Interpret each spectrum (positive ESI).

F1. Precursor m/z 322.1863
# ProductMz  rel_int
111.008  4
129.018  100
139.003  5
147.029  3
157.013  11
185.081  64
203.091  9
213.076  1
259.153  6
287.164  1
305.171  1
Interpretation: Tentatively 1,3-Dibutyl citrate, CCCCOC(=O)CC(O)(CC(=O)OCCCC)C(=O)O or a related isomer (C14H24O7, [M+NH4]+). Likely class: Carboxylic acids and derivatives. It comes off at 530 s.
Possible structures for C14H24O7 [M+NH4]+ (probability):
1,3-Dibutyl citrate, CCCCOC(=O)CC(O)(CC(=O)OCCCC)C(=O)O 0.28
5-butoxy-3-butoxycarbonyl-3-hydroxy-5-oxopentanoic acid, CCCCOC(=O)CC(O)(CC(=O)O)C(=O)OCCCC 0.09
something else 0.63
Peak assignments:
203.091 C9H15O5+
157.013 C6H5O5+
129.018 C5H5O4+

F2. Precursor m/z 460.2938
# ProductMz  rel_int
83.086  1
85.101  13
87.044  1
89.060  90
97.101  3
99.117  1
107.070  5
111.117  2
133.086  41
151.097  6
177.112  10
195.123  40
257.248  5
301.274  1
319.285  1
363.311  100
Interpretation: Likely CCCCCCCCCCCCOCCOCCOCCOCCOS(=O)(=O)O or a close isomer (C20H42O8S, [M+NH4]+). Likely class: Organic sulfuric acids and derivatives. It comes off at 527 s.
Possible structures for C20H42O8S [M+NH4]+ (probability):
CCCCCCCCCCCCOCCOCCOCCOCCOS(=O)(=O)O 0.75
something else 0.25
Peak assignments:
363.311 C20H43O5+
257.248 C16H33O2+
195.123 C8H19O5+
177.112 C8H17O4+
151.097 C6H15O4+
133.086 C6H13O3+
107.070 C4H11O3+
89.060 C4H9O2+
85.101 C6H13+

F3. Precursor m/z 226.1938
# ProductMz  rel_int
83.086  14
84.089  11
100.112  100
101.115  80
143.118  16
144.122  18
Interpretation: Formula: undetermined. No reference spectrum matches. It comes off at 519 s.

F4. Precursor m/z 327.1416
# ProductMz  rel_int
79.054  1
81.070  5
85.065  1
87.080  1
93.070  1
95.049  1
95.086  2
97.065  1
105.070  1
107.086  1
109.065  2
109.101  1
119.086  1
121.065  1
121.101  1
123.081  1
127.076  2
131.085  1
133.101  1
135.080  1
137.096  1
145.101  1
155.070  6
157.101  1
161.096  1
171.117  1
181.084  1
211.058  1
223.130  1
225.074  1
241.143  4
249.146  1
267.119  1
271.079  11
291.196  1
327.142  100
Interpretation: Tentatively 5-butoxy-3-butoxycarbonyl-3-hydroxy-5-oxopentanoic acid, CCCCOC(=O)CC(O)(CC(=O)O)C(=O)OCCCC or a related isomer (C14H24O7, [M+Na]+). Likely class: Carboxylic acids and derivatives. This ion alone may not settle the call. It comes off at 519 s.
Peak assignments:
327.142 C14H24NaO7+ precursor
271.079 C10H16NaO7+
249.146 C13H22NaO3+
241.143 C13H21O4+
225.074 C9H14NaO5+
223.130 C11H20NaO3+
211.058 C8H12NaO5+
181.084 C8H14NaO3+
171.117 C13H15+
161.096 C11H13O+
157.101 C12H13+
155.070 C8H11O3+
145.101 C11H13+
137.096 C9H13O+
135.080 C9H11O+
133.101 C10H13+
131.085 C10H11+
127.076 C7H11O2+
123.081 C8H11O+
121.101 C9H13+
121.065 C8H9O+
119.086 C9H11+
109.101 C8H13+
109.065 C7H9O+
107.086 C8H11+
105.070 C8H9+
97.065 C6H9O+
95.086 C7H11+
95.049 C6H7O+
93.070 C7H9+
87.080 C5H11O+
85.065 C5H9O+
81.070 C6H9+
79.054 C6H7+

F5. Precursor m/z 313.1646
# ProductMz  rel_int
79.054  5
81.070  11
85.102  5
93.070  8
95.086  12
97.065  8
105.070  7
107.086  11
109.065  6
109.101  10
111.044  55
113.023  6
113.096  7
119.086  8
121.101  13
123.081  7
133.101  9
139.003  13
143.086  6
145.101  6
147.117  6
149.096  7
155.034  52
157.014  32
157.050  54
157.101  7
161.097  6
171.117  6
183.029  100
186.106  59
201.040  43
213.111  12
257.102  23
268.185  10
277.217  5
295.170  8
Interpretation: C16H25O6+; most likely C16H24O6 as [M+H]+. No structure assigned. It comes off at 527 s.
Peak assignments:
257.102 C12H17O6+
201.040 C8H9O6+
183.029 C8H7O5+
171.117 C13H15+
161.097 C11H13O+
157.101 C12H13+
157.050 C7H9O4+
157.014 C6H5O5+
155.034 C7H7O4+
149.096 C10H13O+
147.117 C11H15+
145.101 C11H13+
143.086 C11H11+
133.101 C10H13+
123.081 C8H11O+
121.101 C9H13+
119.086 C9H11+
113.096 C7H13O+
113.023 C5H5O3+
111.044 C6H7O2+
109.101 C8H13+
109.065 C7H9O+
107.086 C8H11+
105.070 C8H9+
97.065 C6H9O+
95.086 C7H11+
93.070 C7H9+
85.102 C6H13+
81.070 C6H9+
79.054 C6H7+

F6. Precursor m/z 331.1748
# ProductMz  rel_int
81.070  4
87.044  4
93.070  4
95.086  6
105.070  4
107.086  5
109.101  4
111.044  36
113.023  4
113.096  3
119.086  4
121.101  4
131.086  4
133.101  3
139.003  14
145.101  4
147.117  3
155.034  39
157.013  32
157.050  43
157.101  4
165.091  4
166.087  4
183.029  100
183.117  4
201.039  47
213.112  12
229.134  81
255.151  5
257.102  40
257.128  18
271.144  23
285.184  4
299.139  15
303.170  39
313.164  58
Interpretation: C16H27O7+; most likely C16H26O7 as [M+H]+. No structure assigned. It comes off at 527 s.
Peak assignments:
313.164 C16H25O6+
257.102 C12H17O6+
213.112 C11H17O4+
201.039 C8H9O6+
157.050 C7H9O4+
157.013 C6H5O5+
155.034 C7H7O4+
121.101 C9H13+
119.086 C9H11+
113.023 C5H5O3+
111.044 C6H7O2+
109.101 C8H13+
107.086 C8H11+
95.086 C7H11+
87.044 C4H7O2+
81.070 C6H9+

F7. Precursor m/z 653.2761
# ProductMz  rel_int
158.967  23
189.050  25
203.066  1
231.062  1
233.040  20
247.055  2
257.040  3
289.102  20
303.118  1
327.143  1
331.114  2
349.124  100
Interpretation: Tentative formulas, best first: C29H50O12PS+ (97% of fragment height). Top candidate: [M+H]+ of C29H49O12PS. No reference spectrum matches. It comes off at 526 s.

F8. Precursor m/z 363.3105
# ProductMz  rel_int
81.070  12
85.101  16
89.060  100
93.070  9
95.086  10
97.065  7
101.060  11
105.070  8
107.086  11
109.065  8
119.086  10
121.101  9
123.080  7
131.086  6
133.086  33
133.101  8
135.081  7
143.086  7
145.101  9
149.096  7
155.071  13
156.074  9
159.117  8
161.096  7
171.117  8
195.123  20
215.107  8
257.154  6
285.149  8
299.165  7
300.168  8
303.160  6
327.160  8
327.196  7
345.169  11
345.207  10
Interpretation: Likely 3,6,9,12-Tetraoxatetracosan-1-ol, CCCCCCCCCCCCOCCOCCOCCOCCO or a close isomer (C20H42O5, [M+H]+). Likely class: Organooxygen compounds. It comes off at 521 s.
Possible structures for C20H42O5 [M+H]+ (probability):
3,6,9,12-Tetraoxatetracosan-1-ol, CCCCCCCCCCCCOCCOCCOCCOCCO 0.11
something else 0.89
Peak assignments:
195.123 C8H19O5+
159.117 C12H15+
149.096 C10H13O+
145.101 C11H13+
135.081 C9H11O+
133.101 C10H13+
131.086 C10H11+
123.080 C8H11O+
121.101 C9H13+
119.086 C9H11+
109.065 C7H9O+
107.086 C8H11+
105.070 C8H9+
101.060 C5H9O2+
97.065 C6H9O+
95.086 C7H11+
93.070 C7H9+
85.101 C6H13+
81.070 C6H9+

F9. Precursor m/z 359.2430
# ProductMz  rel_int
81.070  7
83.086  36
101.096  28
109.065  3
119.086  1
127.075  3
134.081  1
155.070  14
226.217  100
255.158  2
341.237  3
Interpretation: C19H35O6+; most likely C19H34O6 as [M+H]+. No structure assigned. Much of the strong signal is not assigned to this ion. It comes off at 529 s.

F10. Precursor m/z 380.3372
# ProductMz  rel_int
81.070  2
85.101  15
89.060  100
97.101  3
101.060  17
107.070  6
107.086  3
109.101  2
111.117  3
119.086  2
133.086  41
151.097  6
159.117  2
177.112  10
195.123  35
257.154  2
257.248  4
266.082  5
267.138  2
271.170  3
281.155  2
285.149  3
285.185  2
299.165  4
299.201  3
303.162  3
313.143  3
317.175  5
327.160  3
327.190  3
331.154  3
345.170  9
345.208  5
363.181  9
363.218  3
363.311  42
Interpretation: Likely 3,6,9,12-Tetraoxatetracosan-1-ol, CCCCCCCCCCCCOCCOCCOCCOCCO or a close isomer (C20H42O5, [M+NH4]+). Likely class: Organooxygen compounds. It comes off at 522 s.
Possible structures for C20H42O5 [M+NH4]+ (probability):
3,6,9,12-Tetraoxatetracosan-1-ol, CCCCCCCCCCCCOCCOCCOCCOCCO 0.36
something else 0.64
Peak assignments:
363.311 C20H43O5+
195.123 C8H19O5+
151.097 C6H15O4+
107.070 C4H11O3+
101.060 C5H9O2+
85.101 C6H13+

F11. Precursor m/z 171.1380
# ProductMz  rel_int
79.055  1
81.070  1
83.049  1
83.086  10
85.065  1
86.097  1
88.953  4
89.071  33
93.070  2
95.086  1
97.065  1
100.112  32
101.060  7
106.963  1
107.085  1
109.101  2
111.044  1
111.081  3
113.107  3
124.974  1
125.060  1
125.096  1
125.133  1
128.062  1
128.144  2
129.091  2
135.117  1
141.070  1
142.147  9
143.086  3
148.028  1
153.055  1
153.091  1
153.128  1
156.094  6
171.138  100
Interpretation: C10H19O2+; most likely C10H18O2 as [M+H]+. No structure assigned. It comes off at 529 s.

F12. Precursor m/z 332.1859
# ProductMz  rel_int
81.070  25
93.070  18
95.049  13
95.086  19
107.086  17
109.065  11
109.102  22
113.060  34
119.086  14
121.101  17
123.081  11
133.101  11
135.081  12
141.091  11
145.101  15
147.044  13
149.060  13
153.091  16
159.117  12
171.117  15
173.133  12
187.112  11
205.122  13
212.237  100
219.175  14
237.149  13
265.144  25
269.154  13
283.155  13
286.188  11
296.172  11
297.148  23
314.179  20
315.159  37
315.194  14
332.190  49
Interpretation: C19H26NO4+; most likely C19H22O4 as [M+NH4]+. No structure assigned. It comes off at 532 s.
Peak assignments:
315.159 C19H23O4+
297.148 C19H21O3+
269.154 C18H21O2+
265.144 C15H21O4+
237.149 C14H21O3+
219.175 C15H23O+
205.122 C13H17O2+
187.112 C13H15O+
173.133 C13H17+
171.117 C13H15+
159.117 C12H15+
153.091 C9H13O2+
149.060 C9H9O2+
147.044 C9H7O2+
145.101 C11H13+
141.091 C8H13O2+
135.081 C9H11O+
133.101 C10H13+
123.081 C8H11O+
121.101 C9H13+
119.086 C9H11+
113.060 C6H9O2+
109.102 C8H13+
109.065 C7H9O+
107.086 C8H11+
95.086 C7H11+
95.049 C6H7O+
93.070 C7H9+
81.070 C6H9+

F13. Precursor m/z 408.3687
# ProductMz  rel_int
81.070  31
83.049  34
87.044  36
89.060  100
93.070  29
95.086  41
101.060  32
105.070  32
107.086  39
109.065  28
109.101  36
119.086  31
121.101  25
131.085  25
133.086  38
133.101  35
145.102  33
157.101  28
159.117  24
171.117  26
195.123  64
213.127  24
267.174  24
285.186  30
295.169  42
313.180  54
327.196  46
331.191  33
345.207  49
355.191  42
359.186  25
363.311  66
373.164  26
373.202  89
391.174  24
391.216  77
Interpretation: Best ion formula, uncertain: C22H50NO5+. This spectrum alone may not be enough to confirm it. It comes off at 531 s.
Possible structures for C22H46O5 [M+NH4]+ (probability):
2-[2-[2-(2-tetradecoxyethoxy)ethoxy]ethoxy]ethanol, CCCCCCCCCCCCCCOCCOCCOCCOCCO 0.21
something else 0.79
Peak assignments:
363.311 C20H43O5+
195.123 C8H19O5+
159.117 C12H15+
145.102 C11H13+
133.101 C10H13+
131.085 C10H11+
121.101 C9H13+
119.086 C9H11+
109.101 C8H13+
109.065 C7H9O+
107.086 C8H11+
105.070 C8H9+
101.060 C5H9O2+
95.086 C7H11+
93.070 C7H9+
87.044 C4H7O2+
83.049 C5H7O+
81.070 C6H9+

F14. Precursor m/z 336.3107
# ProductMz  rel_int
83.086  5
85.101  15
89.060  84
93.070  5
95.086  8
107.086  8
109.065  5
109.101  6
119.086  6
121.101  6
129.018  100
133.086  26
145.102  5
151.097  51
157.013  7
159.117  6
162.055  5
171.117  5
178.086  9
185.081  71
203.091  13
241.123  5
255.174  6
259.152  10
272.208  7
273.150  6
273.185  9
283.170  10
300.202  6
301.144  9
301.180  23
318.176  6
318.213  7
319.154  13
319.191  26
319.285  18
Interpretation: The ion is C18H42NO4+. This scan alone may not settle the call. It comes off at 522 s.

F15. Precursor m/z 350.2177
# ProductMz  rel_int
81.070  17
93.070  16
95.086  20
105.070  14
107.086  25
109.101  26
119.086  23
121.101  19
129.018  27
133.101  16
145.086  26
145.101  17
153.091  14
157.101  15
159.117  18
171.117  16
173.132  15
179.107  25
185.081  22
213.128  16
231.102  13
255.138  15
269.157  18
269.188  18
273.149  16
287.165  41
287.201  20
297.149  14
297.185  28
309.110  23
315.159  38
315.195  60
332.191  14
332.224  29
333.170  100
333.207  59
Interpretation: The ion is C16H32NO7+. This scan alone may not settle the call. Much of the strong signal is not assigned to this ion. It comes off at 532 s.

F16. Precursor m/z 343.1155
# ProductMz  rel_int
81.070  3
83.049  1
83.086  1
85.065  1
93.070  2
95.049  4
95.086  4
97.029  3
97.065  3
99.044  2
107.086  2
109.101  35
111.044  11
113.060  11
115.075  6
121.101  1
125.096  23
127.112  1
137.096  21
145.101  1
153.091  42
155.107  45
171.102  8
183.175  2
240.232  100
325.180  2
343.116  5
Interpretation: Best ion formula, uncertain: C14H24KO7+. This ion alone may not settle the call. It comes off at 525 s.
Peak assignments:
343.116 C14H24KO7+ precursor
171.102 C9H15O3+
155.107 C9H15O2+
153.091 C9H13O2+
137.096 C9H13O+
125.096 C8H13O+
115.075 C6H11O2+
113.060 C6H9O2+
111.044 C6H7O2+
109.101 C8H13+
95.086 C7H11+
95.049 C6H7O+

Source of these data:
Source given for the study: environmental samples
MS platform: Q Exactive
Study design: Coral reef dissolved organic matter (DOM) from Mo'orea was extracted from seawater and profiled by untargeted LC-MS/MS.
Material: seawater DOM (PPL extract)
Method: Q Exactive LC-MS/MS, PPL extract
Setting: coral reef, Mo'orea
Dataset: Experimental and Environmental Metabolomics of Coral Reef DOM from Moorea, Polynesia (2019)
